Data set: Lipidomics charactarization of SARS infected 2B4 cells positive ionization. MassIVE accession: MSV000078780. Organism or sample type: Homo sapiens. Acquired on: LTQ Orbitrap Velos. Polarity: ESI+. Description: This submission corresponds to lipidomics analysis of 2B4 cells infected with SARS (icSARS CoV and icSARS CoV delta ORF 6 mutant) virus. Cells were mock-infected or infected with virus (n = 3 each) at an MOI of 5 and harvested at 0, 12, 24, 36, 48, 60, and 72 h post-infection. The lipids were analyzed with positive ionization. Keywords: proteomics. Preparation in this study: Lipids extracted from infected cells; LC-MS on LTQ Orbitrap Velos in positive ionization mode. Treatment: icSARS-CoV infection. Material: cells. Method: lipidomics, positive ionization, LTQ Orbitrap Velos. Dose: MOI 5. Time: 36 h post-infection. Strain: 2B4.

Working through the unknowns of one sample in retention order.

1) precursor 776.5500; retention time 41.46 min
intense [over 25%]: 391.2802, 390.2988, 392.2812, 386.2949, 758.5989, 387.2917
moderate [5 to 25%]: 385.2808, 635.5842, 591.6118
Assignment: Ion formula probably C45H77NO7P+. What was isolated is the M+2 isotope of that ion. Confidence 0.55.

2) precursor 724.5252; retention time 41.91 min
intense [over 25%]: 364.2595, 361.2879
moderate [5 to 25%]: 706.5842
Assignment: Ion formula probably C41H75NO7P+. Confidence 0.60.
Annotated peaks: 364.2595 = C18H39NO4P+

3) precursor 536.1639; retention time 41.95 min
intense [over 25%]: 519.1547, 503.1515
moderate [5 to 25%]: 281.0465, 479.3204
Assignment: Reads as siloxane background ion. This scan alone may not settle the call. Confidence 0.93.

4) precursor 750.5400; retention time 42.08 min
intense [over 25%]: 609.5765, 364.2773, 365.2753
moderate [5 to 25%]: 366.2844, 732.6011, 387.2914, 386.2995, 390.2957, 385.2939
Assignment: The ion is C43H77NO7P+. This scan alone may not settle the call.

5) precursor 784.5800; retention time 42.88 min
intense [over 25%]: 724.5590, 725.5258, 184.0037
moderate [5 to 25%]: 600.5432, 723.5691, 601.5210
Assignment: Tentatively the lipid PC 34:0 (C42H84NO8P, [M+Na]+). Confidence 0.56.
Annotated peaks: 601.5210 = C39H69O4+; 723.5691 = C41H81NaO6P+ loss of CH3NO2; 724.5590 = C40H80NNaO6P+ loss of C2H4O2

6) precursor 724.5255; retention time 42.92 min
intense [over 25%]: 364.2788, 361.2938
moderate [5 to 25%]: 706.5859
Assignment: Ion formula probably C41H75NO7P+. This scan alone may not settle the call.

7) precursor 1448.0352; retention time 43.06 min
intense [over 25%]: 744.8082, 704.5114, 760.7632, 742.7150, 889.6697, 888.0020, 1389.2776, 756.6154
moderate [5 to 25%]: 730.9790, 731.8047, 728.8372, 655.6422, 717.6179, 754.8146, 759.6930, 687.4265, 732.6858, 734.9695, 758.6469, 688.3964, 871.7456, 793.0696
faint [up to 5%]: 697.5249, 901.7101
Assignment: Ion formula probably C82H149N2O14P2+. Another ion of the same compound would help confirm this. Some main peaks are unassigned, so the spectrum may be mixed.

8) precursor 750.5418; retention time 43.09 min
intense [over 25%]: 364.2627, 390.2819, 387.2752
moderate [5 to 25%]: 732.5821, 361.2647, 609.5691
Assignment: The ion is C43H77NO7P+.

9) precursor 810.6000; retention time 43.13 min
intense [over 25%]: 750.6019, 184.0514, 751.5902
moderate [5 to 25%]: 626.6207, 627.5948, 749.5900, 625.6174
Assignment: Ion formula probably C46H85NO8P+. Confidence 0.67.
Annotated peaks: 626.6207 = C43H80NO+; 751.5902 = C44H82NO6P+•

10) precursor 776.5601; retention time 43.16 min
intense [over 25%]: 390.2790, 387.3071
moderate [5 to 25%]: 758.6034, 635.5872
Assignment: The ion is C45H79NO7P+. Likely class: Glycerophospholipids. This scan alone may not settle the call. Confidence 0.98.
Annotated peaks: 390.2790 = C27H36NO+

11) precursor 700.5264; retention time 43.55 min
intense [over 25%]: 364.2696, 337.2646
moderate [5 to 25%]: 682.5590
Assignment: Ion formula probably C39H75NO7P+. This scan alone may not settle the call.

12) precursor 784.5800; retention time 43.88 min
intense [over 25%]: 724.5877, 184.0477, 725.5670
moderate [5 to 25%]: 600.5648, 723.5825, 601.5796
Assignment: Ion formula probably C44H83NO8P+. This scan alone may not settle the call.

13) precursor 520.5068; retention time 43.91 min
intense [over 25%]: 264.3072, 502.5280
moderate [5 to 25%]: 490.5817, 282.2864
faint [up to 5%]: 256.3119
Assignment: The ion is C34H66NO2+. This scan alone may not settle the call. Some main peaks are unassigned, so the spectrum may be mixed.

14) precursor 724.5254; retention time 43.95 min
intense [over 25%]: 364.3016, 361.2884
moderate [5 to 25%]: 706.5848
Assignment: Ion formula probably C41H75NO7P+. This scan alone may not settle the call.

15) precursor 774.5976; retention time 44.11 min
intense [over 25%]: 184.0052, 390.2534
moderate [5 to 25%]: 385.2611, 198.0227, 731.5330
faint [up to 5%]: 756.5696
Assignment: Ion formula probably C43H85NO8P+. This scan alone may not settle the call. Some main peaks are unassigned, so the spectrum may be mixed.

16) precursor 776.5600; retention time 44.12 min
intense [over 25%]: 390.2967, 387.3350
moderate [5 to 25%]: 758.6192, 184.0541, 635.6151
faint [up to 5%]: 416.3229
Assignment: The ion is C45H79NO7P+. This scan alone may not settle the call.
